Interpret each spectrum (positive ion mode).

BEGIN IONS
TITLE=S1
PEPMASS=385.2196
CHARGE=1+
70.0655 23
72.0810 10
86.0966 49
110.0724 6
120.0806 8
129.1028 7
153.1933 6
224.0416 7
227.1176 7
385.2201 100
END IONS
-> Ranked ion formulas (unconfirmed): C16H29N6O5+, score 0.13. Fragments with one fitting formula: 129.1028 C6H13N2O+, 120.0806 C8H10N+, 86.0966 C5H12N+, 72.0810 C4H10N+, 70.0655 C4H8N+. Often a marker: 120.0806 (phenylalanine immonium), 86.0966 (leucine or isoleucine immonium), 70.0655 (proline immonium); isomers are possible. Elutes at 183 s.

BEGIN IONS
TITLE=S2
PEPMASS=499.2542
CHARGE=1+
70.0655 43 C4H8N+
72.0813 57 C4H10N+
84.0446 13 C4H6NO+
86.0967 100 C5H12N+
110.0716 15 C5H8N3+
120.0812 55 C8H10N+
177.0548 55 C10H9O3+
234.1117 28
322.2128 25 C17H28N3O3+ (C7H8NNaO3 lost)
499.2558 76 C24H36N4NaO6+ (precursor)
END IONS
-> Likely formula C24H36N4O6 ([M+Na]+, ion C24H36N4NaO6+). A better scan would help confirm this. Elutes at 183 s.
Structure candidates for C24H36N4O6 [M+Na]+, most likely first: CCC(C)C(N)C(=O)NC(C(=O)NC(Cc1ccccc1)C(=O)N1CCCC1C(=O)O)C(C)O (in silico) 0.08; CCC(C)C(NC(=O)C(N)C(C)O)C(=O)NC(Cc1ccccc1)C(=O)N1CCCC1C(=O)O (in silico) 0.03; something else 0.89

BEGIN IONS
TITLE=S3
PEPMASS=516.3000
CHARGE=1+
70.0656 31 C4H8N+
72.0812 66 C4H10N+
86.0966 100 C5H12N+
110.0716 9 C5H8N3+
116.0709 17 C5H10NO2+
120.0809 31 C8H10N+
129.1025 16 C6H13N2O+
171.1135 9 C8H15N2O2+
187.1077 8 C8H15N2O3+
225.1606 24 C12H21N2O2+
END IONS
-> Likely formula C23H41N5O8 ([M+H]+, ion C23H42N5O8+). Elutes at 184 s.

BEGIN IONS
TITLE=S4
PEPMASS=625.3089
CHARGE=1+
70.0655 25 C4H8N+
72.0810 19 C4H10N+
86.0966 34 C5H12N+
116.0707 58 C5H10NO2+
120.0810 31 C8H10N+
204.0867 22 C8H14NO5+
222.0976 100 C8H16NO6+
263.1385 42 C14H19N2O3+
335.1833 46 C17H25N3O4+•
363.1772 36 C15H27N2O8+
END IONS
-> Best ion formula, uncertain: C29H45N4O11+. Elutes at 185 s.

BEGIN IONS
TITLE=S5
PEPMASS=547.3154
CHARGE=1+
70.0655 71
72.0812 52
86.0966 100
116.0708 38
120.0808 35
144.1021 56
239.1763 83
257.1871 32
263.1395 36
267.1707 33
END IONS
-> Best ion formula, uncertain: C27H41N6O6+. The selected precursor is its M+2 isotope peak. Elutes at 186 s.

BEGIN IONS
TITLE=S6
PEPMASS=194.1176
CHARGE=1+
58.0657 19 C3H8N+ (C8H8O2 lost)
107.0494 2
135.0442 61 C8H7O2+ (C3H9N lost)
136.0472 1
153.8936 1
167.0545 1
170.9149 1
175.1121 1
188.9246 9
194.1178 100 C11H16NO2+ (precursor)
END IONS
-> Tentatively (4-carboxyphenyl)methyl-trimethylazanium, C[N+](C)(C)Cc1ccc(C(=O)O)cc1 (C11H16NO2, [M]+). Elutes at 186 s.
Structure candidates for C11H16NO2 [M]+, most likely first: (4-carboxyphenyl)methyl-trimethylazanium, C[N+](C)(C)Cc1ccc(C(=O)O)cc1 0.56; (3-carboxyphenyl)methyl-trimethylazanium, C[N+](C)(C)Cc1cccc(C(=O)O)c1 0.06; something else 0.38

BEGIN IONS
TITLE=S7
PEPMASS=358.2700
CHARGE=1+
70.0656 5 C4H8N+
72.0811 4
84.0809 4
86.0965 100 C5H12N+
120.0809 4
147.1118 3
199.1807 38 C11H23N2O+ (C7H13NO3 lost)
204.0631 3
227.1757 12 C12H23N2O2+ (C6H13NO2 lost)
245.1841 3
END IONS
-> Likely formula C18H35N3O4 ([M+H]+, ion C18H36N3O4+). Elutes at 187 s.
Structure candidates for C18H35N3O4 [M+H]+, most likely first: Leu-leu-leu, CC(C)CC(N)C(=O)NC(CC(C)C)C(=O)NC(CC(C)C)C(=O)O 0.15; Ile-Ile-Ile, CCC(C)C(N)C(=O)NC(C(=O)NC(C(=O)O)C(C)CC)C(C)CC 0.04; something else 0.81

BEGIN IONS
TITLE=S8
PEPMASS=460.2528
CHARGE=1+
70.0655 48 C4H8N+
72.0813 33 C4H10N+
84.0808 22 C5H10N+
86.0967 100 C5H12N+
110.0714 27 C5H8N3+
116.0705 9 C5H10NO2+
120.0809 25 C8H10N+
126.0217 27
129.1025 10 C6H13N2O+
335.2368 39 C22H29N3+•
END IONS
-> Best ion formula, uncertain: C23H34N5O5+. Possibly formed in the source. Elutes at 187 s.

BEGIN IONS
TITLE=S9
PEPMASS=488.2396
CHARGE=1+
70.0654 24 C4H8N+
72.0811 19 C4H10N+
84.0810 7 C5H10N+
86.0966 62 C5H12N+
120.0809 18 C8H10N+
122.0603 16 C7H8NO+
138.0547 20 C7H8NO2+
166.0500 100 C8H8NO3+
258.1611 6 C15H20N3O+
488.2394 19 C25H34N3O7+ (precursor)
END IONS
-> Best ion formula, uncertain: C25H34N3O7+. This ion alone may not settle the call. Elutes at 188 s.

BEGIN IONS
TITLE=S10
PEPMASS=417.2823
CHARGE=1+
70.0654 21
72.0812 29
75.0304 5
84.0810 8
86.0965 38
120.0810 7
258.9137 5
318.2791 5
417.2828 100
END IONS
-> Fragments with one fitting formula: 120.0810 C8H10N+, 86.0965 C5H12N+, 84.0810 C5H10N+, 72.0812 C4H10N+, 70.0654 C4H8N+. Often a marker: 120.0810 (phenylalanine immonium), 86.0965 (leucine or isoleucine immonium), 84.0810 (lysine or pipecolate immonium); isomers are possible. Elutes at 188 s.

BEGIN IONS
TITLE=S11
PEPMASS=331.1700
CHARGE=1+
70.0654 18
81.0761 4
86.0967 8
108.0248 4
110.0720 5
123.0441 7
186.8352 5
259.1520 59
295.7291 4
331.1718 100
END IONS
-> Fragments with one fitting formula: 123.0441 C7H7O2+, 86.0967 C5H12N+, 70.0654 C4H8N+. Often a marker: 70.0654 (proline immonium); isomers are possible. Elutes at 189 s.

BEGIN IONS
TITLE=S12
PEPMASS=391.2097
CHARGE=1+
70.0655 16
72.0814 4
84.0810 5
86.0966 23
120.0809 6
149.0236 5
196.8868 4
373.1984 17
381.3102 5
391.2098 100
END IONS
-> Fragments with one fitting formula: 120.0809 C8H10N+, 86.0966 C5H12N+, 84.0810 C5H10N+, 72.0814 C4H10N+, 70.0655 C4H8N+. Often a marker: 120.0809 (phenylalanine immonium), 86.0966 (leucine or isoleucine immonium), 84.0810 (lysine or pipecolate immonium); isomers are possible. Elutes at 189 s.

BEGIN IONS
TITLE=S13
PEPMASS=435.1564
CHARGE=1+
70.0655 12 C4H8N+
72.0809 10 C4H10N+
86.0967 19 C5H12N+
100.0756 10 C5H10NO+
120.0809 4 C8H10N+
146.0814 19 C6H12NO3+
259.1652 12 C12H23N2O4+ (C7H5NaO2S lost)
305.0930 9 C13H18N2NaO3S+ (C6H10O3 lost)
361.0845 3 C15H18N2NaO5S+ (C4H10O lost)
435.1561 100 C19H28N2NaO6S+ (precursor)
END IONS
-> Likely formula C19H28N2O6S ([M+Na]+, ion C19H28N2NaO6S+). A better scan would help confirm this. Elutes at 192 s.
Structure candidates for C19H28N2O6S [M+Na]+, most likely first: CC(C)(CO)C(O)C(=O)NCCC(=O)NCCSC(=O)C(O)c1ccccc1 (in silico) 0.13; CC(C)(CO)C(O)C(=O)NCCC(=O)NCCSC(=O)Cc1ccc(O)cc1 (in silico) 0.04; something else 0.83

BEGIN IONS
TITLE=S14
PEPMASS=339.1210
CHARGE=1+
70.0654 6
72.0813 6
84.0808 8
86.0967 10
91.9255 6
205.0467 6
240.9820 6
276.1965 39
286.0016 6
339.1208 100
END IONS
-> Fragments with one fitting formula: 86.0967 C5H12N+, 84.0808 C5H10N+, 72.0813 C4H10N+, 70.0654 C4H8N+. Often a marker: 86.0967 (leucine or isoleucine immonium), 84.0808 (lysine or pipecolate immonium), 70.0654 (proline immonium); isomers are possible. Elutes at 193 s.

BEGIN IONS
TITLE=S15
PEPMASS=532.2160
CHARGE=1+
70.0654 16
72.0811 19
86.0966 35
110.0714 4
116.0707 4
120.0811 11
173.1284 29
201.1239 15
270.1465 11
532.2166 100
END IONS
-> Fragments with one fitting formula: 120.0811 C8H10N+, 116.0707 C5H10NO2+, 110.0714 C5H8N3+, 86.0966 C5H12N+, 72.0811 C4H10N+, 70.0654 C4H8N+. Often a marker: 120.0811 (phenylalanine immonium), 86.0966 (leucine or isoleucine immonium), 70.0654 (proline immonium); isomers are possible. Elutes at 194 s.

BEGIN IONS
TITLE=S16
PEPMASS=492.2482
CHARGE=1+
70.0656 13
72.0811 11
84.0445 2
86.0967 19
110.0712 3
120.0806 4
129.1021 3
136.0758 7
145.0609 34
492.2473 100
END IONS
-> Ranked ion formulas (unconfirmed): C28H34N3O5+, score 0.08. Fragments with one fitting formula: 145.0609 C5H9N2O3+, 136.0758 C8H10NO+, 129.1021 C6H13N2O+, 120.0806 C8H10N+, 110.0712 C5H8N3+, 86.0967 C5H12N+, 84.0445 C4H6NO+, 72.0811 C4H10N+, 70.0656 C4H8N+. Often a marker: 136.0758 (tyrosine immonium), 86.0967 (leucine or isoleucine immonium), 70.0656 (proline immonium); isomers are possible. Elutes at 194 s.

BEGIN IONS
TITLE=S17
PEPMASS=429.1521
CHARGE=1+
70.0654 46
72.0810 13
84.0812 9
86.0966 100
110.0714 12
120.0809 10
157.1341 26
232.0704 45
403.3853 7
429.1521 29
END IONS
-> Ranked ion formulas (unconfirmed): C19H21N6O6+, score 0.14. Fragments with one fitting formula: 157.1341 C8H17N2O+, 120.0809 C8H10N+, 110.0714 C5H8N3+, 86.0966 C5H12N+, 84.0812 C5H10N+, 72.0810 C4H10N+, 70.0654 C4H8N+. Often a marker: 86.0966 (leucine or isoleucine immonium), 70.0654 (proline immonium); isomers are possible. Elutes at 196 s.

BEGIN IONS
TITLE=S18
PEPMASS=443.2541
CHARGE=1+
70.0655 6 C4H8N+
86.0966 6 C5H12N+
107.0493 19 C7H7O+
116.1071 9 C6H14NO+
130.1228 53 C7H16NO+
206.1178 100 C12H16NO2+
277.1909 23 C16H25N2O2+ (C9H10O3 lost)
278.1745 21 C16H24NO3+ (C9H11NO2 lost)
295.2016 32 C16H27N2O3+ (C9H8O2 lost)
443.2550 15 C25H35N2O5+ (precursor)
END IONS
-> Likely formula C25H34N2O5 ([M+H]+, ion C25H35N2O5+). Elutes at 196 s.
Structure candidates for C25H34N2O5 [M+H]+, most likely first: O=C(CCc1ccc(O)cc1)NCCCN(CCCCO)C(=O)CCc1ccc(O)cc1 (in silico) 0.18; something else 0.82

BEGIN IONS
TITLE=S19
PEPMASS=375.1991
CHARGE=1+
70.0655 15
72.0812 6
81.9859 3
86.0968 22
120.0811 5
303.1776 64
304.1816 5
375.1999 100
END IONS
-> Fragments with one fitting formula: 120.0811 C8H10N+, 86.0968 C5H12N+, 72.0812 C4H10N+, 70.0655 C4H8N+. Often a marker: 86.0968 (leucine or isoleucine immonium), 70.0655 (proline immonium); isomers are possible. Elutes at 197 s.

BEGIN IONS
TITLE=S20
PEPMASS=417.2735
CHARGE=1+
70.0654 4 C4H8N+
72.0810 11 C4H10N+
86.0966 14 C5H12N+
110.0705 2
127.0866 8 C6H11N2O+
151.8374 2
159.0915 3 C10H11N2+
167.0706 2 C9H11O3+
258.1599 3 C15H23NaO2+•
417.2738 100 C22H38N2NaO4+ (precursor)
END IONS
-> Best ion formula, uncertain: C22H38N2NaO4+. This ion alone may not settle the call. Elutes at 198 s.

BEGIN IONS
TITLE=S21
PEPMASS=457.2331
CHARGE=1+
86.0967 25 C5H12N+
107.0491 23 C7H7O+
125.1075 29 C7H13N2+
126.0915 69 C7H12NO+
143.1183 27 C7H15N2O+
144.1021 72 C7H14NO2+
206.1178 100 C12H16NO2+
291.1698 42 C16H23N2O3+ (C9H10O3 lost)
292.1518 20
309.1807 57 C16H25N2O4+ (C9H8O2 lost)
END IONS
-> Best ion formula, uncertain: C25H33N2O6+. Elutes at 198 s.
Structure candidates for C25H32N2O6 [M+H]+, most likely first: O=C(O)CCCN(CCCNC(=O)CCc1ccc(O)cc1)C(=O)CCc1ccc(O)cc1 (in silico) 0.12; something else 0.88

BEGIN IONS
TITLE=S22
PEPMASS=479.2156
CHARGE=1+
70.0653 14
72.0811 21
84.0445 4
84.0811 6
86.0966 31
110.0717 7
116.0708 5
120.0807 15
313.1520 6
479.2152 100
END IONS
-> Fragments with one fitting formula: 120.0807 C8H10N+, 116.0708 C5H10NO2+, 86.0966 C5H12N+, 84.0811 C5H10N+, 84.0445 C4H6NO+, 72.0811 C4H10N+, 70.0653 C4H8N+. Often a marker: 120.0807 (phenylalanine immonium), 86.0966 (leucine or isoleucine immonium), 84.0811 (lysine or pipecolate immonium); isomers are possible. Elutes at 198 s.

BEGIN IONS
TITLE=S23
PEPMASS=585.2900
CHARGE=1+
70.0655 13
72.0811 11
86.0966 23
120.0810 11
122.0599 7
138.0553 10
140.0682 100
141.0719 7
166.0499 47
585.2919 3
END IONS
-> Fragments with one fitting formula: 138.0553 C7H8NO2+, 120.0810 C8H10N+, 86.0966 C5H12N+, 72.0811 C4H10N+, 70.0655 C4H8N+. Often a marker: 86.0966 (leucine or isoleucine immonium); isomers are possible. Elutes at 199 s.

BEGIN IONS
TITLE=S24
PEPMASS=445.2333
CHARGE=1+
72.0811 56 C4H10N+
86.0964 4 C5H12N+
137.0598 54 C8H9O2+
179.0705 16 C10H11O3+
249.1595 5 C14H21N2O2+ (C10H12O4 lost)
250.1438 100 C14H20NO3+ (C10H13NO3 lost)
251.1476 7
267.1703 77 C14H23N2O3+ (C10H10O3 lost)
268.1733 4
445.2335 21 C24H33N2O6+ (precursor)
END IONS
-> Tentatively JBIR-94, COc1cc(CCC(=O)NCCCCNC(=O)CCc2ccc(O)c(OC)c2)ccc1O (C24H32N2O6, [M+H]+). Elutes at 200 s.
Structure candidates for C24H32N2O6 [M+H]+, most likely first: JBIR-94, COc1cc(CCC(=O)NCCCCNC(=O)CCc2ccc(O)c(OC)c2)ccc1O 0.70; something else 0.30

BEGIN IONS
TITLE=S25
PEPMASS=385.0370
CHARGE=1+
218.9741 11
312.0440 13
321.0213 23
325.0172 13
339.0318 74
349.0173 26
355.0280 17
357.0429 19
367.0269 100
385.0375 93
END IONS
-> Ranked ion formulas (unconfirmed): C11H17N2O9S2+, score 0.37. Neutral losses: H2O to 367.0269, 2 H2O to 349.0173, CH2O2 to 339.0318, CH2O2 + H2O to 321.0213. Elutes at 201 s.

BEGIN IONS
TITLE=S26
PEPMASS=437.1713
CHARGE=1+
70.0655 8 C4H8N+
72.0812 70 C4H10N+
86.0965 12 C5H12N+
349.0715 11 C20H13O6+ (C4H12N2 lost)
366.0986 12 C20H16NO6+ (C4H9N lost)
378.0978 100 C21H16NO6+ (C3H9N lost)
379.1049 7
420.1452 62 C24H22NO6+ (NH3 lost)
421.1479 9
437.1683 24 C24H25N2O6+ (precursor)
END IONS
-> Best ion formula, uncertain: C24H25N2O6+. Elutes at 202 s.

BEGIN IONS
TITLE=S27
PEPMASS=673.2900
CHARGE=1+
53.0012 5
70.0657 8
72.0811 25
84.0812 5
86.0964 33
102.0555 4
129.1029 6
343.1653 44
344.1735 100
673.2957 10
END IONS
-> Fragments with one fitting formula: 129.1029 C6H13N2O+, 86.0964 C5H12N+, 72.0811 C4H10N+, 70.0657 C4H8N+. Often a marker: 86.0964 (leucine or isoleucine immonium); isomers are possible. Elutes at 202 s.

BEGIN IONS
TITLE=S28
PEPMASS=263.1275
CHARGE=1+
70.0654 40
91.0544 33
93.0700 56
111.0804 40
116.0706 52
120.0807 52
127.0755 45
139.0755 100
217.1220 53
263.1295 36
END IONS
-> Neutral losses: CH2O2 to 217.1220. Fragments with one fitting formula: 127.0755 C7H11O2+, 120.0807 C8H10N+, 116.0706 C5H10NO2+, 111.0804 C7H11O+, 93.0700 C7H9+, 91.0544 C7H7+, 70.0654 C4H8N+. Often a marker: 120.0807 (phenylalanine immonium), 91.0544 (benzyl or tropylium), 70.0654 (proline immonium); isomers are possible. Elutes at 202 s.

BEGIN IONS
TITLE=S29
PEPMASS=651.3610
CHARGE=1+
70.0655 38 C4H8N+
86.0965 100 C5H12N+
116.0706 48 C5H10NO2+
120.0808 39 C8H10N+
212.1285 34 C11H18NO3+
264.1222 86
311.1753 82 C19H23N2O2+
341.1863 97 C20H25N2O3+
359.1965 67 C20H27N2O4+
369.1820 44 C21H25N2O4+
END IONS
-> Best ion formula, uncertain: C32H51N4O10+. Elutes at 203 s.

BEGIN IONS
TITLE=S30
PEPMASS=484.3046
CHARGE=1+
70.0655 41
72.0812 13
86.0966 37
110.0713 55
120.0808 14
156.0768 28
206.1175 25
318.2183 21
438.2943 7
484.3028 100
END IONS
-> Fragments with one fitting formula: 156.0768 C6H10N3O2+, 120.0808 C8H10N+, 110.0713 C5H8N3+, 86.0966 C5H12N+, 72.0812 C4H10N+, 70.0655 C4H8N+. Often a marker: 120.0808 (phenylalanine immonium), 110.0713 (histidine immonium), 86.0966 (leucine or isoleucine immonium); isomers are possible. Elutes at 204 s.

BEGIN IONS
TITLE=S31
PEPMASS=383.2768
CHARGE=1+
70.0656 9 C4H8N+
70.9951 5
72.0810 12 C4H10N+
86.0966 14 C5H12N+
120.0808 10 C8H10N+
266.7474 7
383.2783 100 C18H35N6O3+ (precursor)
END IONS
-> Best ion formula, uncertain: C18H35N6O3+. This ion alone may not settle the call. Elutes at 205 s.

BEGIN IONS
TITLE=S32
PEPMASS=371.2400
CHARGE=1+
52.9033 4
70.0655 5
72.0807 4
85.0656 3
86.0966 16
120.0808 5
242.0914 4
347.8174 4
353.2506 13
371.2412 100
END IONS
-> Fragments with one fitting formula: 120.0808 C8H10N+, 86.0966 C5H12N+, 85.0656 C5H9O+, 72.0807 C4H10N+, 70.0655 C4H8N+. Often a marker: 120.0808 (phenylalanine immonium), 86.0966 (leucine or isoleucine immonium), 70.0655 (proline immonium); isomers are possible. Elutes at 206 s.

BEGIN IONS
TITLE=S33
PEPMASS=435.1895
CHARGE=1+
70.0655 15 C4H8N+
72.0810 6 C4H10N+
79.9745 3
86.0966 16 C5H12N+
120.0812 3 C8H10N+
179.1328 3
239.7406 3
347.2400 3
386.8400 3
435.1891 100 C23H28N2NaO5+ (precursor)
END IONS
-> Likely formula C23H28N2O5 ([M+Na]+, ion C23H28N2NaO5+). This ion alone may not settle the call. Elutes at 206 s.

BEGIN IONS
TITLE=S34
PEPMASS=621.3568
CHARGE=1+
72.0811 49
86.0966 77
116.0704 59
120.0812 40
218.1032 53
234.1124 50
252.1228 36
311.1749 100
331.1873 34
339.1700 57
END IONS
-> Fragments with one fitting formula: 120.0812 C8H10N+, 116.0704 C5H10NO2+, 86.0966 C5H12N+, 72.0811 C4H10N+. Often a marker: 120.0812 (phenylalanine immonium), 86.0966 (leucine or isoleucine immonium); isomers are possible. Elutes at 207 s.

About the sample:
Organism: Mus musculus
Instrument: Q Exactive
Method: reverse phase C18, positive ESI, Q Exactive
Extract: methanol-water (1:1)
Project: ABX 3D Mouse Plates 1-16
Keywords: 3DMouse
